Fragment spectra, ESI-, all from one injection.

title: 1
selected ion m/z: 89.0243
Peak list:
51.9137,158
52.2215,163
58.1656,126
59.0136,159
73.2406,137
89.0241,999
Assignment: Tentative composition C3H5O3-. Possibly formed in the source. Observed at 7.6 min. CE 35.

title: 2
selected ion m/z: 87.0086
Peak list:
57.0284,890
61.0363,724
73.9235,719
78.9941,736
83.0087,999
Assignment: The ion is C3H3O3-. Possibly formed in the source. Some main peaks are unassigned, so the spectrum may be mixed. Observed at 7.6 min. CE 35.

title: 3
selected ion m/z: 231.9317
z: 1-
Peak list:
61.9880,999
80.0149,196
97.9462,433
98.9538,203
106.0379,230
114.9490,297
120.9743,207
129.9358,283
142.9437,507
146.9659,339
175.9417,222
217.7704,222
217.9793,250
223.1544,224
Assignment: Reads as inorganic or metal-containing ion. (p = 0.80). Observed at 7.6 min. CE 35.

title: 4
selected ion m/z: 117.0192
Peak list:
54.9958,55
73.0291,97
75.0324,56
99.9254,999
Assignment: Tentative composition C4H5O4-. A better scan would help confirm this. Some main peaks are unassigned, so the spectrum may be mixed. The spectrum may be mixed. Observed at 7.6 min. CE 35.

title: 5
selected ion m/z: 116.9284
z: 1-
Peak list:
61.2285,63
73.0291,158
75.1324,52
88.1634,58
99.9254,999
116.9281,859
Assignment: Reads as inorganic or metal-containing ion. A better scan would help confirm this. (p = 0.78). Observed at 7.6 min. CE 35.

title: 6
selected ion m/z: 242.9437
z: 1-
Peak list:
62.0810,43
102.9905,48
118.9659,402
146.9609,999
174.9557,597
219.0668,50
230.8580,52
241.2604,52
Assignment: Reads as inorganic or metal-containing ion. A better scan would help confirm this. (p = 0.78). Observed at 7.7 min. CE 35.

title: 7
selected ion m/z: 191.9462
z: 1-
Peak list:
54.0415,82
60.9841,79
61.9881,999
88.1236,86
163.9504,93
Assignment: Reads as inorganic or metal-containing ion. A better scan would help confirm this. (p = 0.78). Observed at 7.7 min. CE 35.

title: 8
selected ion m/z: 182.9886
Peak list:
55.9605,191
68.0170,190
68.9956,999 = CF3- (C2HF3O2 lost)
91.9386,192
102.9906,210
112.9850,540 = C2F3O2- (CHF3 lost)
126.0868,179
Assignment: Tentative composition C3HF6O2-. Class: Organooxygen compounds. (p = 0.82). Observed at 7.7 min. CE 35.

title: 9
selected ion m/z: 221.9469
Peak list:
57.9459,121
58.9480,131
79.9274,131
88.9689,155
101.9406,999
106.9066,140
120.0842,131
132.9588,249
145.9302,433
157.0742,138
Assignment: Reads as inorganic or metal-containing ion. (p = 0.80). Observed at 7.7 min. CE 35.

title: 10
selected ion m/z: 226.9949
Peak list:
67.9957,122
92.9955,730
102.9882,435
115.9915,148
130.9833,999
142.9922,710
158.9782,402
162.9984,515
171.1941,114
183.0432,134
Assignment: Tentative composition C5H2F7O2-. This spectrum alone may not be enough to confirm it. Some main peaks are unassigned, so the spectrum may be mixed. The spectrum may be mixed. Observed at 7.7 min. CE 35.

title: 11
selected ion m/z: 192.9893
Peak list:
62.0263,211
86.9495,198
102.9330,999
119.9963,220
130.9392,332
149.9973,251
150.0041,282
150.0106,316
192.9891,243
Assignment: Reads as inorganic or metal-containing ion. (p = 0.80). Observed at 7.8 min. CE 35.

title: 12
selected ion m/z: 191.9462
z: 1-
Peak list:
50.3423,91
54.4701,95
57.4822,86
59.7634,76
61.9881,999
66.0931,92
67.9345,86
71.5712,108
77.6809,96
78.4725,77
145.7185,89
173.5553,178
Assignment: Reads as inorganic or metal-containing ion. A better scan would help confirm this. (p = 0.76). Observed at 7.8 min. CE 35.

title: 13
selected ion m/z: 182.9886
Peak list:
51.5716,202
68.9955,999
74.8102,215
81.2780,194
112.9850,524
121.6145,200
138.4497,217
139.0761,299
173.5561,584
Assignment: Tentatively 1,1,1,3,3,3-hexafluoropropane-2,2-diol, OC(O)(C(F)(F)F)C(F)(F)F (C3H2F6O2, [M-H]-). Some main peaks are unassigned, so the spectrum may be mixed. Observed at 7.8 min. CE 35.

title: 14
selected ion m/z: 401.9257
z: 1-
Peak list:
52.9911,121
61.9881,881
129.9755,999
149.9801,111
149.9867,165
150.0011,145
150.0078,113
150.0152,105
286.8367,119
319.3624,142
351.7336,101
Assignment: Probably not a sample metabolite as such: salt cluster ion, C5H5NO13Na5-. (p = 0.97). Observed at 7.8 min. CE 35.

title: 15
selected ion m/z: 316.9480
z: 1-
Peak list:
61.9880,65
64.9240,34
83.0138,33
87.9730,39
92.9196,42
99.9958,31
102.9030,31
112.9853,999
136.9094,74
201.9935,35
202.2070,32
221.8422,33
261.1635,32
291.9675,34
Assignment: Reads as inorganic or metal-containing ion. (p = 0.80). Observed at 7.8 min. CE 35.

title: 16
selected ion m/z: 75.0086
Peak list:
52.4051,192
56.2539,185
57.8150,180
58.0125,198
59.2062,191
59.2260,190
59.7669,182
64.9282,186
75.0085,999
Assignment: The ion is C2H3O3-. Possibly formed in the source. Some main peaks are unassigned, so the spectrum may be mixed. Observed at 7.8 min. CE 35.

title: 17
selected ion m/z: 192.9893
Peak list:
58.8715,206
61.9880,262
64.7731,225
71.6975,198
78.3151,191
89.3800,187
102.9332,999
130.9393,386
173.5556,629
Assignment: Reads as inorganic or metal-containing ion. A better scan would help confirm this. (p = 0.78). Observed at 7.8 min. CE 35.

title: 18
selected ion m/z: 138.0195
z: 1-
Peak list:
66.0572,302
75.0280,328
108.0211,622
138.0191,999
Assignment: C6H4NO3-; most likely C6H5NO3 as [M-H]-. No structure assigned. Observed at 7.8 min. CE 35.

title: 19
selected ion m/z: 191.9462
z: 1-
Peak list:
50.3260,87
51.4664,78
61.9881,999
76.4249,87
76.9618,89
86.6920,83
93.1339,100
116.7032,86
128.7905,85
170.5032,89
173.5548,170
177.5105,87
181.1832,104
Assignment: Reads as inorganic or metal-containing ion. A better scan would help confirm this. (p = 0.78). Observed at 7.9 min. CE 35.

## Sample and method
Species: Vibrio cholerae
MS platform: Thermo Fusion Orbitrap
Run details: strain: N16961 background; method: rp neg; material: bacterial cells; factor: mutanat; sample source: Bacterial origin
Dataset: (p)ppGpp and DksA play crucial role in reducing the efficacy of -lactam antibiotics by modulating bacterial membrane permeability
